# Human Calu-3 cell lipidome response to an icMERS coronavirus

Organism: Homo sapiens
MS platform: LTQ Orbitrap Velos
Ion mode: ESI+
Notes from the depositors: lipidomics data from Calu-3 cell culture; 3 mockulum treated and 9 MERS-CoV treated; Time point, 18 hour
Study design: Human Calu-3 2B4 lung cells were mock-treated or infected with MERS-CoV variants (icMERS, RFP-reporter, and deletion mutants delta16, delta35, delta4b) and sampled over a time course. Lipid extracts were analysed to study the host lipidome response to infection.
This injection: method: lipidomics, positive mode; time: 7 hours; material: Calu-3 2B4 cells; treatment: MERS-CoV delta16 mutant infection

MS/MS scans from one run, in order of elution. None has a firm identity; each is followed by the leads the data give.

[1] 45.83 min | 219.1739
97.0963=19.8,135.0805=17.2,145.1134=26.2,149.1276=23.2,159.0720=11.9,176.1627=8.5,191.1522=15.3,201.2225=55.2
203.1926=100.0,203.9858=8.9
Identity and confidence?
Fragments with one fitting formula: 135.0805 C9H11O+. No confident formula. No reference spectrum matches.

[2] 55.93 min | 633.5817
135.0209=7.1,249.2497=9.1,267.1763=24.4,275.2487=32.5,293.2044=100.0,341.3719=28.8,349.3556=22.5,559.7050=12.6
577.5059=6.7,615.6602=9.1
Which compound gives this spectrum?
Best ion formula, uncertain: C41H77O4+. This scan alone may not settle the call. Some main peaks are unassigned, so the spectrum may be mixed.

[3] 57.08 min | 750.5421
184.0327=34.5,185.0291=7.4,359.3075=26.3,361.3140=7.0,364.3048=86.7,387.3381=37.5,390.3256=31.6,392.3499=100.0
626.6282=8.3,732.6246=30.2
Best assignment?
Best ion formula, uncertain: C43H77NO7P+. This scan alone may not settle the call.

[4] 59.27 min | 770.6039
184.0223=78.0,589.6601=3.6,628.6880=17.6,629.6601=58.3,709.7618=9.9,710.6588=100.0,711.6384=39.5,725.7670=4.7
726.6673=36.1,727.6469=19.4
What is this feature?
Best ion formula, uncertain: C44H85NO7P+. Some main peaks are unassigned, so the spectrum may be mixed.

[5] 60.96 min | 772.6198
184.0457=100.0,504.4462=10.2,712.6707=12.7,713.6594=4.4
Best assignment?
Best ion formula, uncertain: C44H87NO7P+.

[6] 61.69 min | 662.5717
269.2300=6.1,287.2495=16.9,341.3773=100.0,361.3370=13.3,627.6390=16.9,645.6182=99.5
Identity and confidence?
Ion formula C41H76NO5+; adduct and structure open. This scan alone may not settle the call. Some main peaks are unassigned, so the spectrum may be mixed.

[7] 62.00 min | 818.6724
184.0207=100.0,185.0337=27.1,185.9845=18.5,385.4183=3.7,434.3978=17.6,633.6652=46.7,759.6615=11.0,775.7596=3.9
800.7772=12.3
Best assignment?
Tentatively the lipid HexCer 40:0;O4 (C46H91NO10, [M+H]+). This scan alone may not settle the call.
Fragment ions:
- m/z 434.3978 C28H52NO2+

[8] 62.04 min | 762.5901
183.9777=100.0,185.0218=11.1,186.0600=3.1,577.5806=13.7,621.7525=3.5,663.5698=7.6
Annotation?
Best ion formula, uncertain: C42H83NO8P+. The selected precursor is its M+2 isotope peak.

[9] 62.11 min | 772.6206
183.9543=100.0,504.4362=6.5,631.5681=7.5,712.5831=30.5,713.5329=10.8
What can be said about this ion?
Best ion formula, uncertain: C44H87NO7P+. Another ion of the same compound would help confirm this.

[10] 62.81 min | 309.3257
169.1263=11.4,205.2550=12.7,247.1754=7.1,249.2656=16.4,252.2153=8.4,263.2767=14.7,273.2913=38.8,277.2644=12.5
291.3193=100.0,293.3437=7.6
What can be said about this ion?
No confident formula. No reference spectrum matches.

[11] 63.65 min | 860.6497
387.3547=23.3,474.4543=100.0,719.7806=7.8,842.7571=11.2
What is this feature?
Ion formula C51H91NO7P+; adduct and structure open. This scan alone may not settle the call.

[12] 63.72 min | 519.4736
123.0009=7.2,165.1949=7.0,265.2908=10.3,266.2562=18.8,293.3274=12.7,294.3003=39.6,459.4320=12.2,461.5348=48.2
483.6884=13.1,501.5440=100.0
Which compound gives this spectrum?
Best ion formula, uncertain: C32H64NaO3+. Another ion of the same compound would help confirm this.

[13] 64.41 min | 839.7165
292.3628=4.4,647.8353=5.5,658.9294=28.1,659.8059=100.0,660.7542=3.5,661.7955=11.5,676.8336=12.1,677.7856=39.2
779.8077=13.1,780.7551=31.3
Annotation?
Best ion formula, uncertain: C50H96NO8+. The selected precursor is its M+1 isotope peak.

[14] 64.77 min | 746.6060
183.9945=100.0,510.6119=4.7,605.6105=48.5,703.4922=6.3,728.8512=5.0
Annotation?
Tentative formulas, best first: C42H85NO7P+, score 0.08. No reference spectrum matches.

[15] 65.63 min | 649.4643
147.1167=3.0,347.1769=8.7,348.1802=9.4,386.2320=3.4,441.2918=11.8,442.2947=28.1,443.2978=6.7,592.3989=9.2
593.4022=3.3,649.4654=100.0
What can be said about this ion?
Best ion formula, uncertain: C42H64O3P+. The selected precursor is its M+2 isotope peak.

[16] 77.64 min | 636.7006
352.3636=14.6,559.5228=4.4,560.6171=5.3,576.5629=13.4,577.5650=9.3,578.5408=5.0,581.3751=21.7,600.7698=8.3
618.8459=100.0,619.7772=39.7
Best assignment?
Reads as inorganic or metal-containing ion.

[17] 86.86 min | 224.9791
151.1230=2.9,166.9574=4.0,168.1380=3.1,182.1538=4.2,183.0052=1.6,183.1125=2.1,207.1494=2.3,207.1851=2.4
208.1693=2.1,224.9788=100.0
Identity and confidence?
No confident formula. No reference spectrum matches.

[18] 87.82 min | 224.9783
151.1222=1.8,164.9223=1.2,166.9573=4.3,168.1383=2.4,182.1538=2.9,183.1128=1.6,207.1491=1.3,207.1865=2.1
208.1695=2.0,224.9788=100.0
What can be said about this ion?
No confident formula. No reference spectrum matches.

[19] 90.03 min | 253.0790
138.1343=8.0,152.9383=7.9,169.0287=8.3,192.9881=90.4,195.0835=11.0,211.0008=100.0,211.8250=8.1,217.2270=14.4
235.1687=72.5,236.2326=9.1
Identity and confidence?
No confident formula. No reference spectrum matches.
